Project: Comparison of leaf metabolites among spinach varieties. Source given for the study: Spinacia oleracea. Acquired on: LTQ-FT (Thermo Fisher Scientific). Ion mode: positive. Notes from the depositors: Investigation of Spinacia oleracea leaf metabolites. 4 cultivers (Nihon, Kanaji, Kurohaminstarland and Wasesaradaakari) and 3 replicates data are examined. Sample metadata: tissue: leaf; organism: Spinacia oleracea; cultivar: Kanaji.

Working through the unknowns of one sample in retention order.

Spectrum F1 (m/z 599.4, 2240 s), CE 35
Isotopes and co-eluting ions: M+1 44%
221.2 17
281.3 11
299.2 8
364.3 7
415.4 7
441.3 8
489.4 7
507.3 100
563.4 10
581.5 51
Tentative composition C40H55O4+. This spectrum alone may not be enough to confirm it.

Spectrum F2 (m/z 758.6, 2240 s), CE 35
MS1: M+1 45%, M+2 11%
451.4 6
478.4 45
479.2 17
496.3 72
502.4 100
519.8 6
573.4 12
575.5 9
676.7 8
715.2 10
Tentative composition C42H81NO8P+. This spectrum alone may not be enough to confirm it.

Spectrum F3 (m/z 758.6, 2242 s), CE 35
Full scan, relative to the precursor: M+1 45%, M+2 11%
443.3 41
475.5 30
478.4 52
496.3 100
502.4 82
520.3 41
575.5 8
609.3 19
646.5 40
Tentative composition C42H81NO8P+. This spectrum alone may not be enough to confirm it. (p = 0.76)

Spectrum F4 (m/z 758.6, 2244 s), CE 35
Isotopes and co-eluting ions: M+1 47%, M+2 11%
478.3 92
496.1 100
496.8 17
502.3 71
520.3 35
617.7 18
Tentative composition C42H81NO8P+. This spectrum alone may not be enough to confirm it.

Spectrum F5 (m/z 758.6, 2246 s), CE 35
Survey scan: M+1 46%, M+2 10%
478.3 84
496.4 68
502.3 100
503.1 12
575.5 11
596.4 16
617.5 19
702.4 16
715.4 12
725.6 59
Tentative composition C42H81NO8P+. This spectrum alone may not be enough to confirm it. (p = 0.76)

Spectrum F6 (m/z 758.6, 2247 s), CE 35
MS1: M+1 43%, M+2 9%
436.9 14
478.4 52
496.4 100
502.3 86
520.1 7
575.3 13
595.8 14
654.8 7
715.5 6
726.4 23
Tentative composition C42H81NO8P+. This spectrum alone may not be enough to confirm it.

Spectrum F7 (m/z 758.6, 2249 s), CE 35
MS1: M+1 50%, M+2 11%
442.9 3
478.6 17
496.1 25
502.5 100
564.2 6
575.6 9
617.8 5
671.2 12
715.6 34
Tentative composition C42H81NO8P+. This spectrum alone may not be enough to confirm it. (p = 0.76)

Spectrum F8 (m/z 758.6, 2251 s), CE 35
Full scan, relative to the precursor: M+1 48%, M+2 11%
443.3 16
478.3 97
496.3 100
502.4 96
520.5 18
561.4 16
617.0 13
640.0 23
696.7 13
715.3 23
Tentative composition C42H81NO8P+. This spectrum alone may not be enough to confirm it.

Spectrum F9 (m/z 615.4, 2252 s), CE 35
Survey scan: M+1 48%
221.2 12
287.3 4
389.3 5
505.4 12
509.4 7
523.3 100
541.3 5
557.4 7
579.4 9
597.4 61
Tentative composition C40H55O5+. This spectrum alone may not be enough to confirm it.

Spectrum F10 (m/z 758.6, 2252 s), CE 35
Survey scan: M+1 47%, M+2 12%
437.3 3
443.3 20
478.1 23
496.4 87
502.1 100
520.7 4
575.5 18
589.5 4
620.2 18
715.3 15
Tentative composition C42H81NO8P+. This spectrum alone may not be enough to confirm it.

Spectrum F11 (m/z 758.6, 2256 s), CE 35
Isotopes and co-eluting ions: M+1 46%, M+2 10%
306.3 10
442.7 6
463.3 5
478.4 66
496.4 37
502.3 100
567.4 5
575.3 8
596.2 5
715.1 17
Tentative composition C42H81NO8P+. This spectrum alone may not be enough to confirm it.

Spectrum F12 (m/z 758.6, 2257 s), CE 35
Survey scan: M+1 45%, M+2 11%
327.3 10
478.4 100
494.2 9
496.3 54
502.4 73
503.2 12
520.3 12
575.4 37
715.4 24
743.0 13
Tentative composition C42H81NO8P+. This spectrum alone may not be enough to confirm it.

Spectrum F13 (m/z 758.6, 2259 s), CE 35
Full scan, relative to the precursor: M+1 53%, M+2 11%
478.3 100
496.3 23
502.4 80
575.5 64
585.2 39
Tentative composition C42H81NO8P+. This spectrum alone may not be enough to confirm it. (p = 0.76)

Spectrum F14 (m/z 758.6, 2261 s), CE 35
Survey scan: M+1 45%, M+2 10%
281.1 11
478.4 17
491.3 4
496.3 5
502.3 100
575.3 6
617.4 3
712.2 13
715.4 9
Tentative composition C42H81NO8P+. This spectrum alone may not be enough to confirm it. (p = 0.76)

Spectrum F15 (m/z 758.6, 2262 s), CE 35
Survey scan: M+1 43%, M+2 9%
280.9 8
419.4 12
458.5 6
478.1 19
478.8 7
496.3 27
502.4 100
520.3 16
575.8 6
Tentative composition C42H81NO8P+. This spectrum alone may not be enough to confirm it. (p = 0.76)

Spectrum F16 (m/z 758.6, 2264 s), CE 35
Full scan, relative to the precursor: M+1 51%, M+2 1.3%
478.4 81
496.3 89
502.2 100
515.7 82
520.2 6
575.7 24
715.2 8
Tentative composition C42H81NO8P+. This spectrum alone may not be enough to confirm it.

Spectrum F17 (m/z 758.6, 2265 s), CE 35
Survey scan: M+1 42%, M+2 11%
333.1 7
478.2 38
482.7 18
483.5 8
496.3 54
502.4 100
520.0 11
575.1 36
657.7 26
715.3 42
Tentative composition C42H81NO8P+. This spectrum alone may not be enough to confirm it.

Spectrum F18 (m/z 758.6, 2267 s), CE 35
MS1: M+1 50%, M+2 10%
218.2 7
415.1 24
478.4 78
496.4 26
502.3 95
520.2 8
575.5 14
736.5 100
Tentative composition C42H81NO8P+. This spectrum alone may not be enough to confirm it. (p = 0.75)

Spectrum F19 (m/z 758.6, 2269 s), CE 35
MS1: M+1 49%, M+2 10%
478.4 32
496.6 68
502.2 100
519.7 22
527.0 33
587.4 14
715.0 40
Tentative composition C42H81NO8P+. This spectrum alone may not be enough to confirm it.

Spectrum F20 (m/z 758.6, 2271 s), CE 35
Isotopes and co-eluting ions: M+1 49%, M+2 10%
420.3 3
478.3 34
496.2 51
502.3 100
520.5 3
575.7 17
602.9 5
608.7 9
Tentative composition C42H81NO8P+. This spectrum alone may not be enough to confirm it.

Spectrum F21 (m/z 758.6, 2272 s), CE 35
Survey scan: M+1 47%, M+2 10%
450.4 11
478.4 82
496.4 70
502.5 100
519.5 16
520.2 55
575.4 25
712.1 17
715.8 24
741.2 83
Tentative composition C42H81NO8P+. This spectrum alone may not be enough to confirm it. (p = 0.76)

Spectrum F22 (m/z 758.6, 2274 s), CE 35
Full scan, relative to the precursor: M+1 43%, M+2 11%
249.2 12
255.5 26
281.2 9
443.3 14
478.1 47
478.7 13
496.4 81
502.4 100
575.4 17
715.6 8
Tentative composition C42H81NO8P+. This spectrum alone may not be enough to confirm it.

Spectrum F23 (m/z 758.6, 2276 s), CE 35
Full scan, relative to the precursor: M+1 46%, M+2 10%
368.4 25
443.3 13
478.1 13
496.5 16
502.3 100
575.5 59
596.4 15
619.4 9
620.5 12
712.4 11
Tentative composition C42H81NO8P+. This spectrum alone may not be enough to confirm it. (p = 0.76)

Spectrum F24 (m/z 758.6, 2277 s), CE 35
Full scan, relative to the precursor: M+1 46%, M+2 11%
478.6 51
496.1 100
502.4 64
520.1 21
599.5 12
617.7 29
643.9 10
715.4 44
Tentative composition C42H81NO8P+. This spectrum alone may not be enough to confirm it.

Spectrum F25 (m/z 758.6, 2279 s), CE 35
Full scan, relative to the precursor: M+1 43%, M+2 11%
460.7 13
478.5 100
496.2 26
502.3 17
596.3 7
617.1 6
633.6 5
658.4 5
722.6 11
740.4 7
Tentative composition C42H81NO8P+. This spectrum alone may not be enough to confirm it. (p = 0.76)

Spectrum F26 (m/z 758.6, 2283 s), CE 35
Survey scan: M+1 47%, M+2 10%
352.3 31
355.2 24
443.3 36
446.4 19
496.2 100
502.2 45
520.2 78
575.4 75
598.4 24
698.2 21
Tentative composition C42H81NO8P+. This spectrum alone may not be enough to confirm it.

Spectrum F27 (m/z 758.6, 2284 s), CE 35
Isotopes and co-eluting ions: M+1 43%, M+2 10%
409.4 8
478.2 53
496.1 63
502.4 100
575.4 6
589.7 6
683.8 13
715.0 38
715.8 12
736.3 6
Tentative composition C42H81NO8P+. This spectrum alone may not be enough to confirm it.

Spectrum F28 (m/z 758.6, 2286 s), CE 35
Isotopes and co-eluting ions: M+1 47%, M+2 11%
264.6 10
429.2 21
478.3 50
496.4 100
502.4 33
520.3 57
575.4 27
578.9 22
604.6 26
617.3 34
Tentative composition C42H81NO8P+. This spectrum alone may not be enough to confirm it. (p = 0.76)

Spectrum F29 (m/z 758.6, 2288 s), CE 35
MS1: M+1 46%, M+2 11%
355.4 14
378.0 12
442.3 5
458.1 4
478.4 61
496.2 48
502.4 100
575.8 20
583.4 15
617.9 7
Tentative composition C42H81NO8P+. This spectrum alone may not be enough to confirm it.

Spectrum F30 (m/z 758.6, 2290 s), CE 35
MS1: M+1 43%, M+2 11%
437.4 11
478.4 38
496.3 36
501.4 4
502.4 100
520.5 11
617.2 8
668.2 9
Tentative composition C42H81NO8P+. This spectrum alone may not be enough to confirm it. (p = 0.76)

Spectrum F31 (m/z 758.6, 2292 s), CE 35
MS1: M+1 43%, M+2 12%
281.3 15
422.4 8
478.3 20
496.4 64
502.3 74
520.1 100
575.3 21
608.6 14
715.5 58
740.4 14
Tentative composition C42H81NO8P+. This spectrum alone may not be enough to confirm it.

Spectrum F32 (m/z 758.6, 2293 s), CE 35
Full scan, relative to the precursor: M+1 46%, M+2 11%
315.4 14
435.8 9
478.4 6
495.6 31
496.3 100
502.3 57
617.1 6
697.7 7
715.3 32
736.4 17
Tentative composition C42H81NO8P+. This spectrum alone may not be enough to confirm it.

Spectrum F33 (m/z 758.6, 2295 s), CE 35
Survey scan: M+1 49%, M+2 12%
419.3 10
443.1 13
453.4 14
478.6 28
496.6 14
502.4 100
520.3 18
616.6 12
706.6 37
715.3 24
Tentative composition C42H81NO8P+. This spectrum alone may not be enough to confirm it.

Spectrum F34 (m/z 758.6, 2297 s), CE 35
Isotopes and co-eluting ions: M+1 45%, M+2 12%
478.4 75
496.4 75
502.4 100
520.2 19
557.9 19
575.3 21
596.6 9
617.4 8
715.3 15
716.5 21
Tentative composition C42H81NO8P+. This spectrum alone may not be enough to confirm it. (p = 0.76)
